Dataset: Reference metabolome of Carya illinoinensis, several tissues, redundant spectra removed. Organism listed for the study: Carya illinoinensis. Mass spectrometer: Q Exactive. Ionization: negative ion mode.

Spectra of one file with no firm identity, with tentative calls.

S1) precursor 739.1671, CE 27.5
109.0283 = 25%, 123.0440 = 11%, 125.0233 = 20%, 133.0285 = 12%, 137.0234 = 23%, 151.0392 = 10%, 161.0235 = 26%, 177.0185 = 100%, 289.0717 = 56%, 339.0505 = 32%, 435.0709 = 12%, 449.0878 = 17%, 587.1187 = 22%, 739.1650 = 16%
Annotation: The ion is C39H31O15-.

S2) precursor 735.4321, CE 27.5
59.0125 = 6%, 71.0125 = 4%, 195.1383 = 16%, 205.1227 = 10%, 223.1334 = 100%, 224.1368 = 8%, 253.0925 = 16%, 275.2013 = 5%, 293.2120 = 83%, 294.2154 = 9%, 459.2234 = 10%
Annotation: Ion formula probably C40H63O12-.
Annotated peaks: 195.1383: C12H19O2-; 205.1227: C13H17O2-; 223.1334: C13H19O3-; 253.0925: C9H17O8-; 275.2013: C18H27O2-; 293.2120: C18H29O3-; 459.2234: C22H35O10-

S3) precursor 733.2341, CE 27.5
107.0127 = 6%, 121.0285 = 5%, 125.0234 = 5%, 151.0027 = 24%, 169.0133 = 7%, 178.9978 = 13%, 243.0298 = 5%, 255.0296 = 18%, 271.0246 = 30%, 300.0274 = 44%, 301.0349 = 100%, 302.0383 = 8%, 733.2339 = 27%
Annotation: Ion C35H41O17-, likely [M-H]- of C35H42O17; structure open. Class: Flavonoids.
Annotated peaks: 243.0298: C13H7O5-; 300.0274: C15H8O7-•; 301.0349: C15H9O7-; 733.2339: C35H41O17- (precursor)
